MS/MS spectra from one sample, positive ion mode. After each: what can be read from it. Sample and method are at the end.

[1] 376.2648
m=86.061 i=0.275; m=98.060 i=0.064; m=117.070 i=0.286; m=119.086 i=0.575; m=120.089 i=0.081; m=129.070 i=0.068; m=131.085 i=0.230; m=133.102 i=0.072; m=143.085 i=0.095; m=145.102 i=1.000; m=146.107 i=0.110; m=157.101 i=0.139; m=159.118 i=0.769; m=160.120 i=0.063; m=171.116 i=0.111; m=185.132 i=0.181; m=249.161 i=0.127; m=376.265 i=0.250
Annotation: Ion C26H34NO+, likely [M+H]+ of C26H33NO; structure open. Retention time: 7.4 min.

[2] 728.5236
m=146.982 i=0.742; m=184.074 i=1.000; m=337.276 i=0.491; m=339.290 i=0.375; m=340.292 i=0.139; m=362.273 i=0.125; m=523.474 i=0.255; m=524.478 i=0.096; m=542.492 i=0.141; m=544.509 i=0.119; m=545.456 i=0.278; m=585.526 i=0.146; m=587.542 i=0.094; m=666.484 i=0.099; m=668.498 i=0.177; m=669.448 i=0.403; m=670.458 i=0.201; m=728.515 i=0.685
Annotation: Neutral losses: C3H9N to 669.448. Retention time: 9.1 min.

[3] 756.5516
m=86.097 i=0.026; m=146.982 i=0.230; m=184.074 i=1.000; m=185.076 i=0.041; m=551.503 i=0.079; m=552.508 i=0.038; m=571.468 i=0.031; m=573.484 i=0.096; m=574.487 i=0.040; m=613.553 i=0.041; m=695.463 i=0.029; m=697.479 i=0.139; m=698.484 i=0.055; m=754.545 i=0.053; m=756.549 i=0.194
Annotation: Neutral losses: C3H9N to 697.479. Ion C42H79NO8P+, likely [M+H]+ of C42H78NO8P; structure open. Likely class: Glycerophospholipids. Retention time: 9.1 min.

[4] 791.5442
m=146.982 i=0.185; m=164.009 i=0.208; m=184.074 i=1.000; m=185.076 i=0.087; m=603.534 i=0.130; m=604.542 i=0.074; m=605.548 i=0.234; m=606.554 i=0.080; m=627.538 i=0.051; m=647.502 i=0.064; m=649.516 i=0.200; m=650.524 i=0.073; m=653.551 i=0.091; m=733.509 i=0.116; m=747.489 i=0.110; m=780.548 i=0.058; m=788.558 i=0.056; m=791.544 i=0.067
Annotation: Best ion formula, uncertain: C45H77NO8P+. The selected precursor is its M+1 isotope peak. Retention time: 9.7 min.

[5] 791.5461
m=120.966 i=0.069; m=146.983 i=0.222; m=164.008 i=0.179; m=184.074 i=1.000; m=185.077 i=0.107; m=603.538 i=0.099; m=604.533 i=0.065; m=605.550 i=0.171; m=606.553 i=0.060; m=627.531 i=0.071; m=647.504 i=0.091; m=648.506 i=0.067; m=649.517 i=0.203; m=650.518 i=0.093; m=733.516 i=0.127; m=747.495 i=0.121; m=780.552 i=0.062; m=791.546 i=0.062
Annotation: Ion C45H77NO8P+, likely [M+H]+ of C45H76NO8P; structure open. The selected precursor is its M+1 isotope peak. Retention time: 9.7 min.

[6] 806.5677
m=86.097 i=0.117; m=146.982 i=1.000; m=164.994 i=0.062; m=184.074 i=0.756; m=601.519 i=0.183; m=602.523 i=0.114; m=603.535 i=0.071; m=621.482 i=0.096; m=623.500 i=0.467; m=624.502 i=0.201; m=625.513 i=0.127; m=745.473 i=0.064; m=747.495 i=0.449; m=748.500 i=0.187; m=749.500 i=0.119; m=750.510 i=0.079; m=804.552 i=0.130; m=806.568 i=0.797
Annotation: Neutral losses: C3H9N to 747.495. Best ion formula, uncertain: C44H82NNaO8P+. Likely class: Glycerophospholipids. Retention time: 9.8 min.

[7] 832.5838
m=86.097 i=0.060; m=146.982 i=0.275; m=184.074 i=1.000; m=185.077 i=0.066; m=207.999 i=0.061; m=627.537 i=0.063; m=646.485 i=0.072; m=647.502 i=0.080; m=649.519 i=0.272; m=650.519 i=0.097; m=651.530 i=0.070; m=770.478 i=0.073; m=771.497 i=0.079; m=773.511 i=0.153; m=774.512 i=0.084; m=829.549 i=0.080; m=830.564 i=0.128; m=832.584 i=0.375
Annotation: Neutral losses: C3H9N to 773.511. Best ion formula, uncertain: C46H84NNaO8P+. Likely class: Glycerophospholipids. Retention time: 9.1 min.

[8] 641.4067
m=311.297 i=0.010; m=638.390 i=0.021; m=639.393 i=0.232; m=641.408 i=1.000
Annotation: Best ion formula, uncertain: C36H58NaO8+. This scan alone may not settle the call. Retention time: 8.3 min.

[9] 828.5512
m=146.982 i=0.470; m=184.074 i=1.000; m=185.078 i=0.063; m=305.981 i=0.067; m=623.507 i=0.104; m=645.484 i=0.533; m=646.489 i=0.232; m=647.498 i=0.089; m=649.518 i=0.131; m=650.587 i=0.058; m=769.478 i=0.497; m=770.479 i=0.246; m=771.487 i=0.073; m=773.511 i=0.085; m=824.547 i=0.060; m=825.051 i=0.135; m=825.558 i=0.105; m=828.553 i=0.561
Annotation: Neutral losses: C3H9N to 769.478. Best ion formula, uncertain: C46H80NNaO8P+. Likely class: Glycerophospholipids. Retention time: 8.4 min.

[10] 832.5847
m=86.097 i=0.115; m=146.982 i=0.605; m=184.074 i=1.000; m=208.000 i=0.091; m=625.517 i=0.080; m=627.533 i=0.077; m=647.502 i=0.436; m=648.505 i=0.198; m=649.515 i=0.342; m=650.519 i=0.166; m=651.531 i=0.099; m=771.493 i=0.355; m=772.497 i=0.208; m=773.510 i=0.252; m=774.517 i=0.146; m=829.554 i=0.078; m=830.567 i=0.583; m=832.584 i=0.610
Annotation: Neutral losses: C3H9N to 773.510. Ion C48H83NO8P+, likely [M+H]+ of C48H82NO8P; structure open. This scan alone may not settle the call. Retention time: 9.2 min.

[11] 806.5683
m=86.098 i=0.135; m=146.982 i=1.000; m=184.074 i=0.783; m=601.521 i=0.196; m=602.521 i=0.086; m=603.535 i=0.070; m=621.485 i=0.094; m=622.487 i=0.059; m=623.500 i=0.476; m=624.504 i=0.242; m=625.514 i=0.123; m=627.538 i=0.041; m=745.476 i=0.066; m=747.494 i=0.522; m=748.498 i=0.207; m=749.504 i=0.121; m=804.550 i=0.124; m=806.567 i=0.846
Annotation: Neutral losses: C3H9N to 747.494. Best ion formula, uncertain: C44H82NNaO8P+. Likely class: Glycerophospholipids. Retention time: 9.8 min.

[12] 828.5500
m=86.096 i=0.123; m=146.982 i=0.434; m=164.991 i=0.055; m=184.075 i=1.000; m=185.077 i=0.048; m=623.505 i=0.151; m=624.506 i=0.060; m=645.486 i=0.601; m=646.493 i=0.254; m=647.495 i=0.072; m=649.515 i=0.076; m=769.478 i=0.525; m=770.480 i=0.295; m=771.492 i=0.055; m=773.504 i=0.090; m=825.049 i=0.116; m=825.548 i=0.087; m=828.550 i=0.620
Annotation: Neutral losses: C3H9N to 769.478. Best ion formula, uncertain: C46H80NNaO8P+. Likely class: Glycerophospholipids. Retention time: 8.5 min.

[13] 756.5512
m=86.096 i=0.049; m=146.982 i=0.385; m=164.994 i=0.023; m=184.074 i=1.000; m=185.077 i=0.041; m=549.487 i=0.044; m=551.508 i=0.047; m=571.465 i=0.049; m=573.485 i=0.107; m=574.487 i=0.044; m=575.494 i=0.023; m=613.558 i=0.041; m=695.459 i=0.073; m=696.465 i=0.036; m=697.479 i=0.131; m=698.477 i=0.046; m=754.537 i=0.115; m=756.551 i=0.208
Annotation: Neutral losses: C3H9N to 697.479. Ion C42H79NO8P+, likely [M+H]+ of C42H78NO8P; structure open. Likely class: Glycerophospholipids. Retention time: 9.1 min.

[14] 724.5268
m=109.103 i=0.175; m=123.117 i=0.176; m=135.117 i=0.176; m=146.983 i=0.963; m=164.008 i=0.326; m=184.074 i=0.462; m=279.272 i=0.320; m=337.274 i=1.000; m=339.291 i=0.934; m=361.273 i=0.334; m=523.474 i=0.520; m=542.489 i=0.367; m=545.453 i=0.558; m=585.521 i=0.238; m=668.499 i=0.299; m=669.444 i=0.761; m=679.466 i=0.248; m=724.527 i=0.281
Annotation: Best ion formula, uncertain: C39H76NNaO7P+. Retention time: 9.2 min.

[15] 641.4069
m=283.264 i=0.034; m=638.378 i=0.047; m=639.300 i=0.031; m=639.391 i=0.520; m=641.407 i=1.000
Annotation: Best ion formula, uncertain: C36H58NaO8+. This scan alone may not settle the call. Retention time: 8.3 min.

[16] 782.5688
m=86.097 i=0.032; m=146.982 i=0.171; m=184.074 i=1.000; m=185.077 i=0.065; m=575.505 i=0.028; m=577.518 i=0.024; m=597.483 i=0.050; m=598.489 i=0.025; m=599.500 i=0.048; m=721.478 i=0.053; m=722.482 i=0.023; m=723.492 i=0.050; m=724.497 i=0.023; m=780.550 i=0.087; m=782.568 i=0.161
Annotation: Best ion formula, uncertain: C44H81NO8P+. Likely class: Glycerophospholipids. Retention time: 9.4 min.

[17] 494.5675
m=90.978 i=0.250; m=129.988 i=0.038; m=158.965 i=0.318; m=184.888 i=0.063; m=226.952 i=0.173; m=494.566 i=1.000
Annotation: Likely inorganic or metal-containing ion. This scan alone may not settle the call. Retention time: 10.6 min.

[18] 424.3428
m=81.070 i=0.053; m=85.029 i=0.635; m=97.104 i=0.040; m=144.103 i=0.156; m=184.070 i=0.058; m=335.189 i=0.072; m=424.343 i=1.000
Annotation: Ion formula C25H46NO4+; adduct and structure open. Retention time: 6.6 min.

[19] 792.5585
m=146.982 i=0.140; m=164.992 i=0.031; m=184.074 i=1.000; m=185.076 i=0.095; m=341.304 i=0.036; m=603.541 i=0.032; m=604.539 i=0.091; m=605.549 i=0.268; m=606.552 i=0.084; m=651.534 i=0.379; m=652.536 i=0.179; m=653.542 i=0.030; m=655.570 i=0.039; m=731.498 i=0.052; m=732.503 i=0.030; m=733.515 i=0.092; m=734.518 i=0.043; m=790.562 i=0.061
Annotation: Ion formula C45H79NO8P+; adduct and structure open. This scan alone may not settle the call. Retention time: 9.1 min.

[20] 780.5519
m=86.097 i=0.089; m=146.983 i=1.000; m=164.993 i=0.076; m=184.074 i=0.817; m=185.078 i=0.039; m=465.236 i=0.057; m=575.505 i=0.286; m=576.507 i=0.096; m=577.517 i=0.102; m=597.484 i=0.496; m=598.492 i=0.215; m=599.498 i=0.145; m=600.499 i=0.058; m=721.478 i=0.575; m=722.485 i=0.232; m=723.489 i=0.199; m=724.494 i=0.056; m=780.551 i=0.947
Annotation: Neutral losses: C3H9N to 721.478. A weak lead: PC 34:2, C42H80NO8P, [M+Na]+. Retention time: 10.0 min.

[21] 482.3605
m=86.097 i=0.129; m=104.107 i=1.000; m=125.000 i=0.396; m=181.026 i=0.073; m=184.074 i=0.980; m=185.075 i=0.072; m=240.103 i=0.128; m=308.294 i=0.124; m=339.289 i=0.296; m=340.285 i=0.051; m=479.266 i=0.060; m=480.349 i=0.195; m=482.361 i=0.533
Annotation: Likely the lipid LPC O-16:0 (C24H52NO6P, [M+H]+). Retention time: 6.7 min.

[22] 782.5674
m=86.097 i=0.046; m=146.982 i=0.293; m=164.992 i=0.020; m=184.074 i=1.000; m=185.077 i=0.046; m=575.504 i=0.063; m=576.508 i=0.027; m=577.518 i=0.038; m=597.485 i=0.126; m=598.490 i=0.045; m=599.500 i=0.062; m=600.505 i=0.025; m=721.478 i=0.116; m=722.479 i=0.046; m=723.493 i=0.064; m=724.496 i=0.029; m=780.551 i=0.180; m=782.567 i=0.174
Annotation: Best ion formula, uncertain: C44H81NO8P+. Likely class: Glycerophospholipids. Retention time: 9.4 min.

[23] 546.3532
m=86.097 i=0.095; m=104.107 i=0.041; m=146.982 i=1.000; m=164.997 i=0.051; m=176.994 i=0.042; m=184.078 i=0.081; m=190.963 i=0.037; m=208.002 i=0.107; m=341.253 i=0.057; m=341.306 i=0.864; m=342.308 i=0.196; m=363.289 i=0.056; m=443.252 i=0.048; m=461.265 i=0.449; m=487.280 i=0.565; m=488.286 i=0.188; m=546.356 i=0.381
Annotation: Neutral losses: C3H9N to 487.280. Likely the lipid LPC 18:0 (C26H54NO7P, [M+Na]+). Retention time: 6.9 min.

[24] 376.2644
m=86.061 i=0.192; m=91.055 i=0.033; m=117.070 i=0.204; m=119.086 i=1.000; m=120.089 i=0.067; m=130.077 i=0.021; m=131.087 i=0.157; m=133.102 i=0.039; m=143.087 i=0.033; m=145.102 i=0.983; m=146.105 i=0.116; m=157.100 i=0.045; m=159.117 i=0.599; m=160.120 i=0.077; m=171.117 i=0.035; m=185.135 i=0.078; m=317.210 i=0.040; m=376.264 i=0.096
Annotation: Ion C26H34NO+, likely [M+H]+ of C26H33NO; structure open. Retention time: 7.5 min.

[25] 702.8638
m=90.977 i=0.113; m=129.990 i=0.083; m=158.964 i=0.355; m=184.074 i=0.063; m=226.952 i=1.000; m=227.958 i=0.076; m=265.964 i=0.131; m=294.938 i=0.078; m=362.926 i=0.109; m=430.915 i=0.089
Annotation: Reads as salt cluster ion (C7H14O21P2Na9+). This scan alone may not settle the call. Retention time: 10.7 min.

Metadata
Species: Mus musculus
Instrument: impact
Preparation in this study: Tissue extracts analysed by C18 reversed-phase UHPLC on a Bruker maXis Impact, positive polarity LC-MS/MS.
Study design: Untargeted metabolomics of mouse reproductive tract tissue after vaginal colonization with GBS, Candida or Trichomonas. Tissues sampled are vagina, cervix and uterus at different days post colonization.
Material: vagina
Treatment: Trichomonas colonization
Method: C18 RP-UHPLC positive maXis Impact
Tags: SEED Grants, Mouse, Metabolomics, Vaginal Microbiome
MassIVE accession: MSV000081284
